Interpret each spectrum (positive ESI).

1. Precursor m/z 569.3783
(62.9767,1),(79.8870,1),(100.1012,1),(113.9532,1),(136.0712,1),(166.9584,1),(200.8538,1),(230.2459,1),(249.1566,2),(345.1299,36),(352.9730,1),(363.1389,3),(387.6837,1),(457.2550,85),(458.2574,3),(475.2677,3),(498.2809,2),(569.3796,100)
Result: Likely Tris(2-ethylhexyl)trimellitate, CCCCC(CC)COC(=O)c1ccc(C(=O)OCC(CC)CCCC)c(C(=O)OCC(CC)CCCC)c1 or a close isomer (C33H54O6, [M+Na]+). Class: Benzene and substituted derivatives. This scan alone may not settle the call. Retention time: 24.0 min.
Possible structures for C33H54O6 [M+Na]+ (probability): Tris(2-ethylhexyl)trimellitate, CCCCC(CC)COC(=O)c1ccc(C(=O)OCC(CC)CCCC)c(C(=O)OCC(CC)CCCC)c1: 0.76; none of these: 0.24

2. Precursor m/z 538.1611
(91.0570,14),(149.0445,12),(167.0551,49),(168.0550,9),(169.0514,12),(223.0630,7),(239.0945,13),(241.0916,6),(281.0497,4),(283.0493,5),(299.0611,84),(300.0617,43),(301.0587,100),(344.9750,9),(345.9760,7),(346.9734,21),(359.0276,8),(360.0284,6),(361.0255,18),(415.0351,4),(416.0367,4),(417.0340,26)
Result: Low-mass fragments fit 168.0550 C10H6N3+, 149.0445 C5H9O5+. Retention time: 23.6 min.

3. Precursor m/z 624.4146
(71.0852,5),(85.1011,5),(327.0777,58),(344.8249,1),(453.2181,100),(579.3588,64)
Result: Formula candidates: C38H59NO4P+ (score 0.24, explains 97%). Precursor loses C2H7N to 579.3588. Low-mass fragments fit 85.1011 C6H13+, 71.0852 C5H11+. Retention time: 23.5 min.

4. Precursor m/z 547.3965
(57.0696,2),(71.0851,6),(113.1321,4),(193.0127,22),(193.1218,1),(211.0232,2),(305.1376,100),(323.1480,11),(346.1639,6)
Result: Assigned ions: 305.1376 C17H21O5+, 193.0127 C9H5O5+. Ion C33H55O6+, likely [M+H]+ of C33H54O6; structure open. Class: Benzene and substituted derivatives. Retention time: 24.0 min.
Possible structures for C33H54O6 [M+H]+ (probability): Tris(2-ethylhexyl)trimellitate, CCCCC(CC)COC(=O)c1ccc(C(=O)OCC(CC)CCCC)c(C(=O)OCC(CC)CCCC)c1: 0.30; trioctyl benzene-1,2,4-tricarboxylate, CCCCCCCCOC(=O)c1ccc(C(=O)OCCCCCCCC)c(C(=O)OCCCCCCCC)c1: 0.15; tris(6-methylheptyl) benzene-1,2,4-tricarboxylate, CC(C)CCCCCOC(=O)c1ccc(C(=O)OCCCCCC(C)C)c(C(=O)OCCCCCC(C)C)c1: 0.14; none of these: 0.41

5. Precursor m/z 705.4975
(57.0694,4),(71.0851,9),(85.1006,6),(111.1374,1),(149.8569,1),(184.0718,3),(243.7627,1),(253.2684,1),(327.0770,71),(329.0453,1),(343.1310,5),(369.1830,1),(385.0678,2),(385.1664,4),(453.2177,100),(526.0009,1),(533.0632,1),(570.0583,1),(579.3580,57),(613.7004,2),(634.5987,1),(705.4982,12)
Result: Fragment formulas: 579.3580 C36H52O4P+, 453.2177 C27H34O4P+, 327.0770 C18H16O4P+, 85.1006 C6H13+, 71.0851 C5H11+. Best ion formula, uncertain: C45H70O4P+. Retention time: 23.9 min.
Possible structures for C45H69O4P [M+H]+ (probability): tris(2-nonylphenyl) phosphate, CCCCCCCCCc1ccccc1OP(=O)(Oc1ccccc1CCCCCCCCC)Oc1ccccc1CCCCCCCCC: 0.09; tris[2-(7-methyloctyl)phenyl] phosphate, CC(C)CCCCCCc1ccccc1OP(=O)(Oc1ccccc1CCCCCCC(C)C)Oc1ccccc1CCCCCCC(C)C: 0.07; tris(4-nonylphenyl) phosphate, CCCCCCCCCc1ccc(OP(=O)(Oc2ccc(CCCCCCCCC)cc2)Oc2ccc(CCCCCCCCC)cc2)cc1: 0.07; CCCCCCC(C)(C)c1ccc(OP(=O)(Oc2ccc(C(C)(C)CCCCCC)cc2)Oc2ccc(C(C)(C)CCCCCC)cc2)cc1 (in silico): 0.04; none of these: 0.73

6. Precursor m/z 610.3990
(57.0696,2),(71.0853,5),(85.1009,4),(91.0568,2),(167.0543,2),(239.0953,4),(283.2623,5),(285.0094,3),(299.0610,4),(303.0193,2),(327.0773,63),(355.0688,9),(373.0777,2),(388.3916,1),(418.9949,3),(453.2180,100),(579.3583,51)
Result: Precursor loses CH5N to 579.3583. Low-mass fragments fit 71.0853 C5H11+. Retention time: 23.4 min.

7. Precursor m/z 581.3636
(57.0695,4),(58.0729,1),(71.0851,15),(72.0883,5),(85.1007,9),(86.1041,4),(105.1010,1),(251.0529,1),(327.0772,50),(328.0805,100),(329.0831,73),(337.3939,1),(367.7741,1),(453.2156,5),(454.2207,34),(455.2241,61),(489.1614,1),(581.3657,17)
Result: Best ion formula, uncertain: C36H52O4P+. The selected precursor is its M+2 isotope peak. Retention time: 23.4 min.

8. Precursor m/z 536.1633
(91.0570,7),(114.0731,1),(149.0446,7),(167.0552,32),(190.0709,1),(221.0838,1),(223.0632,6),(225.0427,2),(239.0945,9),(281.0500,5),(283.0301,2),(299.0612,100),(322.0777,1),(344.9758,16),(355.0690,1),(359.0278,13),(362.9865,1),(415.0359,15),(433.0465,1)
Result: Reads as siloxane background ion. Retention time: 23.6 min.

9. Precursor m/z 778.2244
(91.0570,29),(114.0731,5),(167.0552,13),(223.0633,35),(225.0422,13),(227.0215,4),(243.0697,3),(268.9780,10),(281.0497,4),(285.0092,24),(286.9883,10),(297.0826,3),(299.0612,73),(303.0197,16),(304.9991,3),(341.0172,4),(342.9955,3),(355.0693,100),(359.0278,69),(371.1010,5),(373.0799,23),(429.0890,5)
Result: Reads as siloxane background ion. Retention time: 23.5 min.

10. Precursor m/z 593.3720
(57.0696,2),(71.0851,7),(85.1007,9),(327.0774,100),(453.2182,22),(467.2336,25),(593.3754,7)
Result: Formula candidates: C37H54O4P+ (score 0.45, explains 100%). Low-mass fragments fit 85.1007 C6H13+, 71.0851 C5H11+. Retention time: 23.7 min.

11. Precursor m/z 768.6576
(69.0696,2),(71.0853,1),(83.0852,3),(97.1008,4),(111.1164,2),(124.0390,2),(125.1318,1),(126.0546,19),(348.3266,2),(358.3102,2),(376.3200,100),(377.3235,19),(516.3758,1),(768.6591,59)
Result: Best ion formula, uncertain: C48H86N3O4+. Retention time: 23.5 min.

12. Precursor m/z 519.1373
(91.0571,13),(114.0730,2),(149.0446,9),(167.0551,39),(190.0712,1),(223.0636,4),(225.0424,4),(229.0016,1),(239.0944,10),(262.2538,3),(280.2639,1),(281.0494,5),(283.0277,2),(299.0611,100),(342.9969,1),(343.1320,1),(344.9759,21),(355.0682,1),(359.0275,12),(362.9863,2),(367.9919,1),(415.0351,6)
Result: Reads as siloxane background ion. Retention time: 23.7 min.

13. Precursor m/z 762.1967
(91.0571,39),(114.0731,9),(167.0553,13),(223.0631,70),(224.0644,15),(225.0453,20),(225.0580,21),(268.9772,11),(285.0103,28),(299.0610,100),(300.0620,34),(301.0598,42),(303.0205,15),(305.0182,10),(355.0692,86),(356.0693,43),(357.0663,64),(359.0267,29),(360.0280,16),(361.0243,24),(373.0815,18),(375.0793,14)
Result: Reads as siloxane background ion. Retention time: 24.0 min.

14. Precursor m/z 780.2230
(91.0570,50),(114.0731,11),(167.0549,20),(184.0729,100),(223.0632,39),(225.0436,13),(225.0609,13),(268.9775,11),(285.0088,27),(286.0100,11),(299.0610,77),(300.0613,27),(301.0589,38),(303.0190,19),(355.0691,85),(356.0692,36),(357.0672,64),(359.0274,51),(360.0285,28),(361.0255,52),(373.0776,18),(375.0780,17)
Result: Reads as siloxane background ion. Retention time: 23.5 min.

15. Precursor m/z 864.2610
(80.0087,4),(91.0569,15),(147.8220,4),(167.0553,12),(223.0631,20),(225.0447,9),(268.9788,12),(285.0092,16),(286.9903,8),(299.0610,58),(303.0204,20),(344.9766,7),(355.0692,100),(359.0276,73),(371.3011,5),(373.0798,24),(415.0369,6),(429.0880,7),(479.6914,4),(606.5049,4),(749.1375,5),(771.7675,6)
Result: Reads as siloxane background ion. Retention time: 23.2 min.

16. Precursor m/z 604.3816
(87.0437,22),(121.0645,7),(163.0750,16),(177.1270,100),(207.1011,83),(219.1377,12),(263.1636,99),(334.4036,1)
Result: Fragment formulas: 263.1636 C16H23O3+, 207.1011 C12H15O3+, 177.1270 C12H17O+. Likely Cc1cc(CCC(=O)OCCOCCOCCOC(=O)CCc2cc(C)c(O)c(C(C)(C)C)c2)cc(C(C)(C)C)c1O (C34H50O8, [M+NH4]+). Class: Benzene and substituted derivatives. Retention time: 23.4 min.
Possible structures for C34H50O8 [M+NH4]+ (probability): Cc1cc(CCC(=O)OCCOCCOCCOC(=O)CCc2cc(C)c(O)c(C(C)(C)C)c2)cc(C(C)(C)C)c1O: 0.85; none of these: 0.15

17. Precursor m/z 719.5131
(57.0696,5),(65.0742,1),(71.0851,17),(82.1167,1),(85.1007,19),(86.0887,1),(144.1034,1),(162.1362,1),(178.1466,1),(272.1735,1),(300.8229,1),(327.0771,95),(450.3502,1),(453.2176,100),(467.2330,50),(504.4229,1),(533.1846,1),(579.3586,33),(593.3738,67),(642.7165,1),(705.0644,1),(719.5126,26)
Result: Main product ions: 593.3738 C37H54O4P+, 453.2176 C27H34O4P+, 327.0771 C18H16O4P+. Ion C46H72O4P+, likely [M+H]+ of C46H71O4P; structure open. Retention time: 23.4 min.

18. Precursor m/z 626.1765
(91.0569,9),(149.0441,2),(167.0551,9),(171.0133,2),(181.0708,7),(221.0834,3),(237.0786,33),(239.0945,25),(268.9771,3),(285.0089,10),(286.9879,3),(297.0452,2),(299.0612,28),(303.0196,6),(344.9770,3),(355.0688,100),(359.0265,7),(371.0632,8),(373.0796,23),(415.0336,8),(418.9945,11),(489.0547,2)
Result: Reads as siloxane background ion. Retention time: 23.8 min.

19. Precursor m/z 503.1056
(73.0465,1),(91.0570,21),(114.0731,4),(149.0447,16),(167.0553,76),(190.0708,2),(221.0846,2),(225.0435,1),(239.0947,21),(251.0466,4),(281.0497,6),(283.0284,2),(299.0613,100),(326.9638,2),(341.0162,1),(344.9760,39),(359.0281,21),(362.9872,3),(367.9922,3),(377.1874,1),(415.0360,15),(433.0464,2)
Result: Reads as siloxane background ion. Retention time: 23.6 min.

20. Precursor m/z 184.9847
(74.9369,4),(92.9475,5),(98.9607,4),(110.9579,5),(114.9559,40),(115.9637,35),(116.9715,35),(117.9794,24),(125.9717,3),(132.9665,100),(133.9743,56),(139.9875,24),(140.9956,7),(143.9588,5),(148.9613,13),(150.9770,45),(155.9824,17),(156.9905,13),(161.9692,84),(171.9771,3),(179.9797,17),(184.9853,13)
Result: Reads as inorganic or metal-containing ion. Retention time: 23.8 min.

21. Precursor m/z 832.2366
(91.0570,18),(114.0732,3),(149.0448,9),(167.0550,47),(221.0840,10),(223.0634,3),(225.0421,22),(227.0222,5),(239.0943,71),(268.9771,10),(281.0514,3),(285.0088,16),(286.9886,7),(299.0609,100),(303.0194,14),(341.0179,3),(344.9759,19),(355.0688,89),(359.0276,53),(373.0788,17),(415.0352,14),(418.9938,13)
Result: Reads as siloxane background ion. Retention time: 23.5 min.

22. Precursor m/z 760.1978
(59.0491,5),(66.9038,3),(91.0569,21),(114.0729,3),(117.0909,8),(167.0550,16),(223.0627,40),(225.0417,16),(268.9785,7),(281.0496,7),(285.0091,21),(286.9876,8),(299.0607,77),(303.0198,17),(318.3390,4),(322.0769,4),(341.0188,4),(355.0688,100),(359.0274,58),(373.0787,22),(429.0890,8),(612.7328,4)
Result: Reads as siloxane background ion. Retention time: 23.9 min.

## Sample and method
Source given for the study: environmental samples
Acquired on: LTQ Orbitrap Elite
Extract: solid phase extraction, PPL 200 mg
Material: bulk seawater dissolved organic matter
Study: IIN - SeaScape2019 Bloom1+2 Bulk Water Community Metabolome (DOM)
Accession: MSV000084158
